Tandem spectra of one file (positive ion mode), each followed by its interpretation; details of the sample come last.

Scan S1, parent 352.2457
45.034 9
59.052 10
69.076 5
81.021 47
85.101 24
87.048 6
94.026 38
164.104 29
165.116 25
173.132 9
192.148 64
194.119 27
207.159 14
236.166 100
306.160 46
Likely formula C18H35NO4 ([M+Na]+, ion C18H35NNaO4+). This scan alone may not settle the call. (p = 0.72). tR 7.8 min.
Peak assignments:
207.159 C10H23O4+
164.104 C8H15NNaO+
94.026 C3H5NNaO+
85.101 C6H13+
45.034 C2H5O+
Structure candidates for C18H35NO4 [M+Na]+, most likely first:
CCCCCCCCC1OOC(CCCCCCCC(N)=O)O1 (in silico): 14%
other: 86%

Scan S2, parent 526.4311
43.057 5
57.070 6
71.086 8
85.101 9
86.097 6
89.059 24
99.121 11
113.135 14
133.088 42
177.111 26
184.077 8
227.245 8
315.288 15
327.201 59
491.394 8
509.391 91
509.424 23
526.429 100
Tentative composition C27H60NO8+. This scan alone may not settle the call. tR 7.8 min.

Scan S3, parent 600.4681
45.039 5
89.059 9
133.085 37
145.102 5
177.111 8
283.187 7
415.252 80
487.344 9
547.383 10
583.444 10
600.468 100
[M+NH4]+ of C30H62O10; probably Polidocanol, CCCCCCCCCCCCOCCOCCOCCOCCOCCOCCOCCOCCOCCO or a near isomer. Likely class: Organooxygen compounds. (p = 0.82). tR 7.8 min.
Peak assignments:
600.468 C30H66NO10+ (precursor)
583.444 C30H63O10+ (loss of NH3)
415.252 C18H39O10+
177.111 C8H17O4+
145.102 C11H13+
133.085 C6H13O3+
89.059 C4H9O2+
Structure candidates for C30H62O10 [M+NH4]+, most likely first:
Polidocanol, CCCCCCCCCCCCOCCOCCOCCOCCOCCOCCOCCOCCOCCO: 82%
other: 18%

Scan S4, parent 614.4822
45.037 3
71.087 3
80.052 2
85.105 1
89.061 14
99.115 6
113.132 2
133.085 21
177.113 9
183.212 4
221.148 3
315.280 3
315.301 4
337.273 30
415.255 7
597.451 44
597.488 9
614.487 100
Likely formula C31H64O10 ([M+NH4]+, ion C31H68NO10+). (p = 0.95). tR 7.8 min.
Peak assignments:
614.487 C31H68NO10+ (precursor)
415.255 C18H39O10+
337.273 C21H37O3+
183.212 C13H27+
177.113 C8H17O4+
133.085 C6H13O3+
113.132 C8H17+
99.115 C7H15+
89.061 C4H9O2+
71.087 C5H11+
Structure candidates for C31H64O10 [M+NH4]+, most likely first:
CCCCCCCCCCCCCOCCOCCOCCOCCOCCOCCOCCOCCOCCO: 27%
CC(C)CCCCCCCCCCOCCOCCOCCOCCOCCOCCOCCOCCOCCO: 8%
other: 65%

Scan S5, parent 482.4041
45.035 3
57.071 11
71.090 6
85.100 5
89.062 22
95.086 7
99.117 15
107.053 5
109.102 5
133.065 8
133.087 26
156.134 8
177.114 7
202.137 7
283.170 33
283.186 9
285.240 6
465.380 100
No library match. No formula scored well. Losses from the precursor: NH3 to 465.380. Small ions: 109.102 C8H13+, 99.117 C7H15+, 57.071 C4H9+. tR 7.8 min.

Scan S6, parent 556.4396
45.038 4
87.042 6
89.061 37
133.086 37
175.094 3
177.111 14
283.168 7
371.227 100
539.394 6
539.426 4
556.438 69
Tentatively Octaethylene glycol monododecyl ether, CCCCCCCCCCCCOCCOCCOCCOCCOCCOCCOCCOCCO or a related isomer (C28H58O9, [M+NH4]+). Likely class: Organooxygen compounds. (p = 0.69). tR 7.8 min.
Peak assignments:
556.438 C28H62NO9+ (precursor)
371.227 C16H35O9+
177.111 C8H17O4+
133.086 C6H13O3+
89.061 C4H9O2+
Structure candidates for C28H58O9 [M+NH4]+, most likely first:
Octaethylene glycol monododecyl ether, CCCCCCCCCCCCOCCOCCOCCOCCOCCOCCOCCOCCO: 69%
other: 31%

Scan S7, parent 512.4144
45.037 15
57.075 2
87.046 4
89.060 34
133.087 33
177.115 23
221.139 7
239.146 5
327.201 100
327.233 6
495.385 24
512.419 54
Composition C26H58NO8+; not identified further. Likely class: Organooxygen compounds. This scan alone may not settle the call. (p = 0.96). tR 7.8 min.
Peak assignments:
512.419 C26H58NO8+ (precursor)
327.201 C14H31O8+
221.139 C10H21O5+
133.087 C6H13O3+
89.060 C4H9O2+
87.046 C4H7O2+

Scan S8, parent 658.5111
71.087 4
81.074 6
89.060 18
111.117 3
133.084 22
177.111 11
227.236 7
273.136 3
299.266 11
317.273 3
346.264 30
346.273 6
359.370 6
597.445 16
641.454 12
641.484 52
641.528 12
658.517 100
Tentative composition C33H72NO11+. This scan alone may not settle the call. (p = 0.73). tR 7.9 min.
Peak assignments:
658.517 C33H72NO11+ (precursor)
641.484 C33H69O11+ (loss of NH3)
359.370 C26H47+
346.273 C22H36NO2+
227.236 C15H31O+
177.111 C8H17O4+
111.117 C8H15+
89.060 C4H9O2+
71.087 C5H11+

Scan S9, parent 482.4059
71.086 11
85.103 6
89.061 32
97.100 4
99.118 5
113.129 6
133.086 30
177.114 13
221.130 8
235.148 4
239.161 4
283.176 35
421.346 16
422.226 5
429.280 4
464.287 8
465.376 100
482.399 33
Likely formula C25H52O7 ([M+NH4]+, ion C25H56NO7+). (p = 0.84). tR 7.9 min.
Peak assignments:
465.376 C25H53O7+ (loss of NH3)
283.176 C12H27O7+
99.118 C7H15+
97.100 C7H13+
85.103 C6H13+
71.086 C5H11+
Structure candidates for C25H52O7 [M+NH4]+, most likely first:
CCCCCCCCCCCCCOCCOCCOCCOCCOCCOCCO: 33%
CC(C)CCCCCCCCCCOCCOCCOCCOCCOCCOCCO: 15%
other: 52%

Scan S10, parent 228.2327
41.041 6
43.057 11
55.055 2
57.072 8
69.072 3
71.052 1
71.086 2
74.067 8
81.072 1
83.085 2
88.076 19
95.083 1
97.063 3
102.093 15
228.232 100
[M+H]+ of C14H29NO; probably Tetradecanamide, CCCCCCCCCCCCCC(N)=O or a near isomer. Likely class: Fatty Acyls. This scan alone may not settle the call. (p = 0.82). tR 7.9 min.
Peak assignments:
228.232 C14H30NO+ (precursor)
102.093 C5H12NO+
88.076 C4H10NO+
83.085 C6H11+
71.086 C5H11+
55.055 C4H7+
Structure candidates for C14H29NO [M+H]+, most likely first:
Tetradecanamide, CCCCCCCCCCCCCC(N)=O: 82%
other: 18%

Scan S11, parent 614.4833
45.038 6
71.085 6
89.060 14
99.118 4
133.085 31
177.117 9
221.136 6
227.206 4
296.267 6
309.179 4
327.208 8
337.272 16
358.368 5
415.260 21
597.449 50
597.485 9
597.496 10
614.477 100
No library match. No formula scored well. Small ions: 99.118 C7H15+, 89.060 C4H9O2+, 71.085 C5H11+. Commonly read as 89.060 (polyethylene glycol unit), though other structures fit. tR 7.9 min.

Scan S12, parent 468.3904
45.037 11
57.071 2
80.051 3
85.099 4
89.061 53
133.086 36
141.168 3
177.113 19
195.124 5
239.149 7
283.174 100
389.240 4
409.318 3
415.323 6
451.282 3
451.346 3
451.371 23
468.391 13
Likely formula C24H50O7 ([M+NH4]+, ion C24H54NO7+). Likely class: Organooxygen compounds. (p = 0.74). tR 7.9 min.
Peak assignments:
468.391 C24H54NO7+ (precursor)
283.174 C12H27O7+
239.149 C10H23O6+
195.124 C8H19O5+
Structure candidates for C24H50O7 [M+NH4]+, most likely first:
Hexaethylene glycol monododecyl ether, CCCCCCCCCCCCOCCOCCOCCOCCOCCOCCO: 14%
CCCCCCCCCCC(C)OCCOCCOCCOCCOCCOCCO (in silico): 10%
CC(C)CC(C)CC(CC(C)C)OCCOCCOCCOCCOCCOCCO: 5%
other: 71%

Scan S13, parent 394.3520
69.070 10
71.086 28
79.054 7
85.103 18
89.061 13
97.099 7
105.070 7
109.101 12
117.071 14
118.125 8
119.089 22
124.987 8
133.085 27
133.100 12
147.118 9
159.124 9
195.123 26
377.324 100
Likely formula C21H44O5 ([M+NH4]+, ion C21H48NO5+). Likely class: Organooxygen compounds. This scan alone may not settle the call. (p = 0.88). tR 7.9 min.
Peak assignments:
377.324 C21H45O5+ (loss of NH3)
195.123 C8H19O5+
147.118 C11H15+
133.100 C10H13+
117.071 C9H9+
109.101 C8H13+
105.070 C8H9+
79.054 C6H7+
71.086 C5H11+
69.070 C5H9+
Structure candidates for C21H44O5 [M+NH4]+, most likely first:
2-[2-[2-(2-tridecoxyethoxy)ethoxy]ethoxy]ethanol, CCCCCCCCCCCCCOCCOCCOCCOCCO: 23%
2-[2-[2-[2-(11-methyldodecoxy)ethoxy]ethoxy]ethoxy]ethanol, CC(C)CCCCCCCCCCOCCOCCOCCOCCO: 3%
other: 74%

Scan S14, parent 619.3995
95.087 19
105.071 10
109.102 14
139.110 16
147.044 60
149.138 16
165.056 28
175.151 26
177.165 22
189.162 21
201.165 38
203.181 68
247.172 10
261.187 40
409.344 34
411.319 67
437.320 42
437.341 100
Tentatively 3-O-cis-Coumaroylmaslinic acid, CC1(C)CCC2(C(=O)O)CCC3(C)C(=CCC4C5(C)CC(O)C(OC(=O)C=Cc6ccc(O)cc6)C(C)(C)C5CCC43C)C2C1 or a related isomer (C39H54O6, [M+H]+). (p = 0.51). tR 7.9 min.
Peak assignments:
437.341 C30H45O2+
437.320 C33H41+
409.344 C29H45O+
261.187 C17H25O2+
247.172 C16H23O2+
203.181 C15H23+
201.165 C15H21+
189.162 C14H21+
177.165 C13H21+
165.056 C9H9O3+
147.044 C9H7O2+
109.102 C8H13+
105.071 C8H9+
95.087 C7H11+
Structure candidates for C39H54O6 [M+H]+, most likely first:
3-O-cis-Coumaroylmaslinic acid, CC1(C)CCC2(C(=O)O)CCC3(C)C(=CCC4C5(C)CC(O)C(OC(=O)C=Cc6ccc(O)cc6)C(C)(C)C5CCC43C)C2C1: 16%
CC1CCC2(C(=O)O)CCC3(C)C(=CCC4C5(C)CC(O)C(OC(=O)C=Cc6ccc(O)cc6)C(C)(C)C5CCC43C)C2C1C: 9%
other: 75%

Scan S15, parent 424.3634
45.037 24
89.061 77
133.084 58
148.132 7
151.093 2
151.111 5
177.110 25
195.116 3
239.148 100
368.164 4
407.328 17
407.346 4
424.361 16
[M+NH4]+ of C22H46O6; probably Laureth-5, CCCCCCCCCCCCOCCOCCOCCOCCOCCO or a near isomer. Likely class: Organooxygen compounds. (p = 0.75). tR 7.9 min.
Peak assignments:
424.361 C22H50NO6+ (precursor)
239.148 C10H23O6+
151.111 C10H15O+
Structure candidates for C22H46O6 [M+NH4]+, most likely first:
Laureth-5, CCCCCCCCCCCCOCCOCCOCCOCCOCCO: 47%
CCCCCCCCCCC(C)OCCOCCOCCOCCOCCO: 17%
CCCCCCCCCC(CC)OCCOCCOCCOCCOCCO: 9%
CCCCCCCC(CCCC)OCCOCCOCCOCCOCCO: 4%
other: 23%

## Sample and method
Acquired on: TripleTOF 5600
Run details: run type: pooled QC; method: positive mode, TripleTOF 5600
Title: Nitrogen deposition soil samples
MassIVE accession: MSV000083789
